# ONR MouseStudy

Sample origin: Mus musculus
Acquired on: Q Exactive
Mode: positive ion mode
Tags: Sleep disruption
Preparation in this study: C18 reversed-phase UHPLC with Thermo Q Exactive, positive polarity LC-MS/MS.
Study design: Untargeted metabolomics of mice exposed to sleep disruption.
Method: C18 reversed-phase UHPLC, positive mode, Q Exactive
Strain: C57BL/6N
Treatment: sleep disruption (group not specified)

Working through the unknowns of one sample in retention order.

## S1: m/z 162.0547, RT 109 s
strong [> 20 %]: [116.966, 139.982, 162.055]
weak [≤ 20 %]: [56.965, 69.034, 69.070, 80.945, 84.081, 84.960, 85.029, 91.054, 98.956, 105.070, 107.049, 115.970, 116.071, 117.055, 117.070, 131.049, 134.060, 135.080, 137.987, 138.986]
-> Tentative composition C9H8NO2+. This scan alone may not settle the call. Much of the strong signal is not assigned to this ion.

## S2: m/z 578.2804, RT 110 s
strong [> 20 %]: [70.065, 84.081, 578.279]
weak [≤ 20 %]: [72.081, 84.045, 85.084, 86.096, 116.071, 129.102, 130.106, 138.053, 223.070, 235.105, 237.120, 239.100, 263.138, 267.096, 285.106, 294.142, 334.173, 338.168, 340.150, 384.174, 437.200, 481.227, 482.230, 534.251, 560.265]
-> Tentative composition C25H41N5NaO9+. Estimated probability 0.76.
Annotated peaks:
  578.279 = precursor
  534.251 = C23H37N5NaO8+ (loss of C2H4O)
  437.200 = C18H30N4NaO7+
  285.106 = C10H18N2NaO6+
  267.096 = C10H16N2NaO5+
  263.138 = C14H19N2O3+
  239.100 = C9H16N2NaO4+
  235.105 = C10H16N2NaO3+
  223.070 = C8H12N2NaO4+
  138.053 = C5H9NNaO2+
  129.102 = C6H13N2O+
  116.071 = C5H10NO2+
  86.096 = C5H12N+
  84.081 = C5H10N+
  84.045 = C4H6NO+
  72.081 = C4H10N+
  70.065 = C4H8N+

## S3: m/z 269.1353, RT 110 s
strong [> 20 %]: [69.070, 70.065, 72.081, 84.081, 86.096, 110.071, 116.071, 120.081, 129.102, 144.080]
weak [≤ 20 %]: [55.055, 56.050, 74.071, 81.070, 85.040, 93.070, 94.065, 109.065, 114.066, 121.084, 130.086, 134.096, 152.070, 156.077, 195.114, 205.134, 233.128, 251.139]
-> Low-mass fragments fit 156.077 C6H10N3O2+, 144.080 C10H10N+, 134.096 C9H12N+, 120.081 C8H10N+, 116.071 C5H10NO2+, 114.066 C4H8N3O+, 110.071 C5H8N3+, 94.065 C6H8N+, 93.070 C7H9+, 81.070 C6H9+, 74.071 C2H8N3+, 72.081 C4H10N+, 70.065 C4H8N+, 69.070 C5H9+, 56.050 C3H6N+, 55.055 C4H7+. Formula candidates: C10H17N6O3+ (90% of fragment height).

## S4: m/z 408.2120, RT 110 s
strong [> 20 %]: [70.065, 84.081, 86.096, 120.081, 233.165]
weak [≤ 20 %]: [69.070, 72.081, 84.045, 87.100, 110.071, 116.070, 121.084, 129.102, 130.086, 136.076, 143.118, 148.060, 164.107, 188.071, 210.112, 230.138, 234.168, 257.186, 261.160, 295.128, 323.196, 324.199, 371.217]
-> Tentatively Leu-Phe-Glu, CC(C)CC(N)C(=O)NC(Cc1ccccc1)C(=O)NC(CCC(=O)O)C(=O)O or a related isomer (C20H29N3O6, [M+H]+). Estimated probability 0.52.
Possible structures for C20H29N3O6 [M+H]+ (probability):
  Ile-Phe-Glu, CCC(C)C(N)C(=O)NC(Cc1ccccc1)C(=O)NC(CCC(=O)O)C(=O)O 17%
  Leu-Phe-Glu, CC(C)CC(N)C(=O)NC(Cc1ccccc1)C(=O)NC(CCC(=O)O)C(=O)O 12%
  other 71%
Annotated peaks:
  323.196 = C17H27N2O4+ (loss of C3H3NO2)
  295.128 = C14H19N2O5+
  261.160 = C15H21N2O2+
  257.186 = C13H25N2O3+
  233.165 = C14H21N2O+
  230.138 = C11H20NO4+
  210.112 = C11H16NO3+
  188.071 = C11H10NO2+
  164.107 = C10H14NO+
  148.060 = C5H10NO4+
  143.118 = C7H15N2O+
  136.076 = C8H10NO+
  130.086 = C6H12NO2+
  129.102 = C6H13N2O+
  120.081 = C8H10N+
  116.070 = C5H10NO2+
  110.071 = C5H8N3+
  86.096 = C5H12N+
  84.081 = C5H10N+
  84.045 = C4H6NO+
  72.081 = C4H10N+
  70.065 = C4H8N+
  69.070 = C5H9+

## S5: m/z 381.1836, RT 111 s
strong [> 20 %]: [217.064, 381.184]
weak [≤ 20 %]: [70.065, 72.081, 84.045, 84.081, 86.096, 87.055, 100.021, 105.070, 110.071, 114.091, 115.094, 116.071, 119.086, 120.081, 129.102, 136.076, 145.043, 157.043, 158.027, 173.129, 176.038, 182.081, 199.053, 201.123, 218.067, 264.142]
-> Low-mass fragments fit 120.081 C8H10N+, 119.086 C9H11+, 116.071 C5H10NO2+, 105.070 C8H9+, 87.055 C3H7N2O+, 86.096 C5H12N+, 84.081 C5H10N+, 84.045 C4H6NO+, 72.081 C4H10N+, 70.065 C4H8N+. Formula candidates: C19H29N2O4S+ (96% of fragment height).

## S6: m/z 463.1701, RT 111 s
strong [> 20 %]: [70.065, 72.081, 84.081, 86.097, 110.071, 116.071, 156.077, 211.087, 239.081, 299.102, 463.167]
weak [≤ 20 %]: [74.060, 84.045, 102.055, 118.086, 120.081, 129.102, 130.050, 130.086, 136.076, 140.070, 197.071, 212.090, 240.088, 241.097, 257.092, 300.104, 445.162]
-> Likely metal adduct ion. Estimated probability 0.65.

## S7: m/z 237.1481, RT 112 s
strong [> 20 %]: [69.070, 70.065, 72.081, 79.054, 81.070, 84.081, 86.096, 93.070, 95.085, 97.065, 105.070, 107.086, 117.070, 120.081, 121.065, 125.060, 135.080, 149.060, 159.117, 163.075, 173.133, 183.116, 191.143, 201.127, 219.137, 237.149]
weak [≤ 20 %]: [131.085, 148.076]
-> Neutral losses: H2O to 219.137, 2 H2O to 201.127, 3 H2O to 183.116, CH2O2 + H2O to 173.133. Low-mass fragments fit 173.133 C13H17+, 159.117 C12H15+, 131.085 C10H11+, 125.060 C7H9O2+, 117.070 C9H9+, 107.086 C8H11+, 105.070 C8H9+, 97.065 C6H9O+, 95.085 C7H11+, 93.070 C7H9+, 86.096 C5H12N+, 84.081 C5H10N+, 81.070 C6H9+, 79.054 C6H7+, 72.081 C4H10N+, 70.065 C4H8N+, 69.070 C5H9+.

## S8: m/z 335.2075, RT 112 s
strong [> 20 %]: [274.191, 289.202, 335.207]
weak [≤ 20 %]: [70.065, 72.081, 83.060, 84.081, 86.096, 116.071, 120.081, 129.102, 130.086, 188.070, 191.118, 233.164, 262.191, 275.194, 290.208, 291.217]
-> Tentative composition C17H27N4O3+. This scan alone may not settle the call. Estimated probability 0.82.
Annotated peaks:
  335.207 = precursor
  291.217 = C16H27N4O+ (loss of CO2)
  289.202 = C16H25N4O+ (loss of CH2O2)
  274.191 = C16H24N3O+ (loss of CH3NO2)
  262.191 = C15H24N3O+ (loss of C2H3NO2)
  233.164 = C14H21N2O+
  191.118 = C11H15N2O+
  120.081 = C8H10N+
  116.071 = C5H10NO2+
  86.096 = C5H12N+
  84.081 = C5H10N+
  83.060 = C4H7N2+
  70.065 = C4H8N+

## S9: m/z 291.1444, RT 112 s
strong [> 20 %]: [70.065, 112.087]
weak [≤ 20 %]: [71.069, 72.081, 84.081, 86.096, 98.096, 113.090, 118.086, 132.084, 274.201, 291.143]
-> Tentative composition C14H19N4O3+. This spectrum alone may not be enough to confirm it. Estimated probability 0.54.
Annotated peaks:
  291.143 = precursor
  112.087 = C5H10N3+
  98.096 = C6H12N+
  84.081 = C5H10N+
  70.065 = C4H8N+

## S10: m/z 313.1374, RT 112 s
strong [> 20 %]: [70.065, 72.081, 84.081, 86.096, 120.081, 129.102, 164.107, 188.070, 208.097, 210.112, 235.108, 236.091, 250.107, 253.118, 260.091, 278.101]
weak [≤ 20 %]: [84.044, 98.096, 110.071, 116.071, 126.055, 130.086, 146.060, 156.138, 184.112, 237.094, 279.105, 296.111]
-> Tentative composition C14H21N2O6+. Estimated probability 0.76.
Annotated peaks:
  278.101 = C14H16NO5+ (loss of H2O + NH3)
  260.091 = C14H14NO4+ (loss of 2 H2O + NH3)
  253.118 = C12H17N2O4+ (loss of C2H4O2)
  250.107 = C13H16NO4+ (loss of CH5NO2)
  236.091 = C12H14NO4+ (loss of C2H7NO2)
  235.108 = C12H15N2O3+ (loss of C2H6O3)
  210.112 = C11H16NO3+
  208.097 = C11H14NO3+
  188.070 = C11H10NO2+
  184.112 = C13H14N+
  164.107 = C10H14NO+
  156.138 = C9H18NO+
  146.060 = C9H8NO+
  130.086 = C6H12NO2+
  129.102 = C6H13N2O+
  126.055 = C6H8NO2+
  120.081 = C8H10N+
  116.071 = C5H10NO2+
  98.096 = C6H12N+
  86.096 = C5H12N+
  84.081 = C5H10N+
  84.044 = C4H6NO+
  72.081 = C4H10N+
  70.065 = C4H8N+

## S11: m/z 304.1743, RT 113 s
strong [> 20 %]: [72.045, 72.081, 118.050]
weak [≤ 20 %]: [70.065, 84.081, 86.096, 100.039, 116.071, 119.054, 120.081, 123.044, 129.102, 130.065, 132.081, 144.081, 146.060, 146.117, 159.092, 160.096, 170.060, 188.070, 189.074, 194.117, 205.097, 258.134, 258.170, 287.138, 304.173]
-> Formula candidates: C14H26NO6+ (74% of fragment height). If right, neutral C14H25NO6, [M+H]+. Assuming C14H26NO6+: fragment formulas: 188.070 C11H10NO2+, 144.081 C10H10N+, 132.081 C9H10N+, 130.065 C9H8N+, 118.050 C4H8NO3+, 86.096 C5H12N+, 84.081 C5H10N+, 72.081 C4H10N+, 72.045 C3H6NO+, 70.065 C4H8N+.

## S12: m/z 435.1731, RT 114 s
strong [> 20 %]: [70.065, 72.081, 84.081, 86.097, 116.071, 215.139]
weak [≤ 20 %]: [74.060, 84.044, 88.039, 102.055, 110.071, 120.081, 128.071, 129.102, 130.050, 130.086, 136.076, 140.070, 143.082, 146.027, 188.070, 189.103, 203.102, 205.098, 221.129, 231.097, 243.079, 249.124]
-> Low-mass fragments fit 143.082 C6H11N2O2+, 136.076 C8H10NO+, 130.086 C6H12NO2+, 120.081 C8H10N+, 116.071 C5H10NO2+, 102.055 C4H8NO2+, 88.039 C3H6NO2+, 86.097 C5H12N+, 84.081 C5H10N+, 84.044 C4H6NO+, 74.060 C3H8NO+, 72.081 C4H10N+, 70.065 C4H8N+. Formula candidates: C16H27N4O10+ (93% of fragment height).

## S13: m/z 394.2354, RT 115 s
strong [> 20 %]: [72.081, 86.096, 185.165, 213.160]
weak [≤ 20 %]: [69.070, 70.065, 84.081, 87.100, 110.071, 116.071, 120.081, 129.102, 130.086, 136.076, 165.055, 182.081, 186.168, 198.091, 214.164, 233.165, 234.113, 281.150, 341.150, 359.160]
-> Likely formula C20H31N3O5 ([M+H]+, ion C20H32N3O5+). Estimated probability 0.99.
Possible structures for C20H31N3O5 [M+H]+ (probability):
  Ile-Val-Tyr, CCC(C)C(N)C(=O)NC(C(=O)NC(Cc1ccc(O)cc1)C(=O)O)C(C)C 6%
  Val-Ile-Tyr, CCC(C)C(NC(=O)C(N)C(C)C)C(=O)NC(Cc1ccc(O)cc1)C(=O)O 5%
  other 89%
Annotated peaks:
  234.113 = C13H16NO3+
  213.160 = C11H21N2O2+
  185.165 = C10H21N2O+
  182.081 = C9H12NO3+
  136.076 = C8H10NO+
  129.102 = C6H13N2O+
  120.081 = C8H10N+
  116.071 = C5H10NO2+
  86.096 = C5H12N+
  84.081 = C5H10N+
  72.081 = C4H10N+
  70.065 = C4H8N+

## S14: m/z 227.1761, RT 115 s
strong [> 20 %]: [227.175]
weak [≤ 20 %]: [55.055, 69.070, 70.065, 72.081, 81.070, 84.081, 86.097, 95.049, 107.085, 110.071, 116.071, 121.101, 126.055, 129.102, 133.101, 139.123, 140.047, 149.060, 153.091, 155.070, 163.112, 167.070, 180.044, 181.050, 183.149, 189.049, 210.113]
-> Tentative composition C12H23N2O2+. Possibly formed in the source. Estimated probability 0.80.
Annotated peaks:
  227.175 = precursor
  183.149 = C10H19N2O+ (loss of C2H4O)
  163.112 = C11H15O+ (loss of CH8N2O)
  153.091 = C9H13O2+ (loss of C3H10N2)
  139.123 = C8H15N2+ (loss of C4H8O2)
  133.101 = C10H13+ (loss of C2H10N2O2)
  129.102 = C6H13N2O+ (loss of C6H10O)
  126.055 = C6H8NO2+
  116.071 = C5H10NO2+
  107.085 = C8H11+
  95.049 = C6H7O+
  86.097 = C5H12N+
  84.081 = C5H10N+
  81.070 = C6H9+
  72.081 = C4H10N+
  70.065 = C4H8N+
  69.070 = C5H9+
  55.055 = C4H7+

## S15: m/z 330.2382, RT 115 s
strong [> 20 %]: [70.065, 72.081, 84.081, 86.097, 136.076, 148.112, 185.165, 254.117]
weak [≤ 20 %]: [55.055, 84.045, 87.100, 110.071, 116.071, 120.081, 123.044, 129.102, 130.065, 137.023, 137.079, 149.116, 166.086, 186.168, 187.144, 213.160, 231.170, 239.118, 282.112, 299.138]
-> Likely formula C16H31N3O4 ([M+H]+, ion C16H32N3O4+). Estimated probability 0.95.
Possible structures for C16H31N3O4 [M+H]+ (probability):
  Leu-Val-Val, CC(C)CC(N)C(=O)NC(C(=O)NC(C(=O)O)C(C)C)C(C)C 11%
  Ile-Val-Val, CCC(C)C(N)C(=O)NC(C(=O)NC(C(=O)O)C(C)C)C(C)C 5%
  Val-Ile-Val, CCC(C)C(NC(=O)C(N)C(C)C)C(=O)NC(C(=O)O)C(C)C 5%
  Val-Leu-Val, CC(C)CC(NC(=O)C(N)C(C)C)C(=O)NC(C(=O)O)C(C)C 3%
  other 76%
Annotated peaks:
  213.160 = C11H21N2O2+
  187.144 = C9H19N2O2+
  185.165 = C10H21N2O+
  166.086 = C9H12NO2+
  148.112 = C10H14N+
  137.023 = C7H5O3+
  136.076 = C8H10NO+
  129.102 = C6H13N2O+
  123.044 = C7H7O2+
  120.081 = C8H10N+
  116.071 = C5H10NO2+
  110.071 = C5H8N3+
  86.097 = C5H12N+
  84.081 = C5H10N+
  84.045 = C4H6NO+
  72.081 = C4H10N+
  70.065 = C4H8N+
  55.055 = C4H7+

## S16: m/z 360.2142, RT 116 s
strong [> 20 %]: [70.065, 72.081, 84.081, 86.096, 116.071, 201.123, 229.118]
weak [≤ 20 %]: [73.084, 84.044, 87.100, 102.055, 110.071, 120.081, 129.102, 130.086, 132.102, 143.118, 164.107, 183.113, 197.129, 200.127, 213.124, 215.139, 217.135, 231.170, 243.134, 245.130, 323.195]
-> Tentative composition C16H30N3O6+. This scan alone may not settle the call. Estimated probability 0.73.
Possible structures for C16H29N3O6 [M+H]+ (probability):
  Glu-Ile-Val, CCC(C)C(NC(=O)C(N)CCC(=O)O)C(=O)NC(C(=O)O)C(C)C 22%
  Glu-Leu-Val, CC(C)CC(NC(=O)C(N)CCC(=O)O)C(=O)NC(C(=O)O)C(C)C 5%
  other 73%
Annotated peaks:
  243.134 = C11H19N2O4+
  231.170 = C11H23N2O3+
  229.118 = C10H17N2O4+
  215.139 = C10H19N2O3+
  213.124 = C10H17N2O3+
  201.123 = C9H17N2O3+
  200.127 = C10H18NO3+
  197.129 = C10H17N2O2+
  183.113 = C9H15N2O2+
  164.107 = C10H14NO+
  143.118 = C7H15N2O+
  132.102 = C6H14NO2+
  130.086 = C6H12NO2+
  129.102 = C6H13N2O+
  120.081 = C8H10N+
  116.071 = C5H10NO2+
  110.071 = C5H8N3+
  102.055 = C4H8NO2+
  86.096 = C5H12N+
  84.081 = C5H10N+
  84.044 = C4H6NO+
  72.081 = C4H10N+
  70.065 = C4H8N+

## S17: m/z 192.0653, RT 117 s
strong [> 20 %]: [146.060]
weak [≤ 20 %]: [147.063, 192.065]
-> Tentatively 5-hydroxyindole-3-acetic acid, O=C(O)Cc1c[nH]c2ccc(O)cc12 (C10H9NO3, [M+H]+). Estimated probability 0.52.
Possible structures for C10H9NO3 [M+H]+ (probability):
  5-hydroxyindole-3-acetic acid, O=C(O)Cc1c[nH]c2ccc(O)cc12 52%
  (2-oxo-2,3-dihydro-1H-indol-3-yl)acetic acid, O=C(O)CC1C(O)=Nc2ccccc21 4%
  other 44%
Annotated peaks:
  192.065 = precursor
  146.060 = C9H8NO+ (loss of CH2O2)

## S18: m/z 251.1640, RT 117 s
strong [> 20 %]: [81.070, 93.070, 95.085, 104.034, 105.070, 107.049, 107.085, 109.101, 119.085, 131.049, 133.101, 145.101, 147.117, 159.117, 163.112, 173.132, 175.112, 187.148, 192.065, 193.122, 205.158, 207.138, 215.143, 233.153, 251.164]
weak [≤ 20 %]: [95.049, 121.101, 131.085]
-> Neutral losses: H2O to 233.153, 2 H2O to 215.143, CH2O2 to 205.158, CH2O2 + H2O to 187.148. Low-mass fragments fit 173.132 C13H17+, 159.117 C12H15+, 147.117 C11H15+, 145.101 C11H13+, 133.101 C10H13+, 131.085 C10H11+, 119.085 C9H11+, 109.101 C8H13+, 107.085 C8H11+, 105.070 C8H9+, 95.085 C7H11+, 93.070 C7H9+, 81.070 C6H9+.

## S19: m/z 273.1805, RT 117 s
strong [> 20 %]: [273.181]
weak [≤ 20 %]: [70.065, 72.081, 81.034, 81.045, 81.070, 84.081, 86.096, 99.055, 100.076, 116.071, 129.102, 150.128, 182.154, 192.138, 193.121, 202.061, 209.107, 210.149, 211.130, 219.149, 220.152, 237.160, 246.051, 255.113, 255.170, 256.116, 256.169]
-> Tentative composition C13H25N2O4+. This scan alone may not settle the call. Estimated probability 0.76.
Annotated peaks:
  273.181 = precursor
  255.170 = C13H23N2O3+ (loss of H2O)
  237.160 = C13H21N2O2+ (loss of 2 H2O)
  219.149 = C13H19N2O+ (loss of 3 H2O)
  210.149 = C12H20NO2+ (loss of CH5NO2)
  193.121 = C12H17O2+ (loss of CH8N2O2)
  192.138 = C12H18NO+ (loss of CH7NO3)
  182.154 = C11H20NO+ (loss of C2H5NO3)
  150.128 = C10H16N+
  129.102 = C6H13N2O+
  116.071 = C5H10NO2+
  100.076 = C5H10NO+
  99.055 = C4H7N2O+
  86.096 = C5H12N+
  84.081 = C5H10N+
  81.070 = C6H9+
  81.045 = C4H5N2+
  81.034 = C5H5O+
  72.081 = C4H10N+
  70.065 = C4H8N+
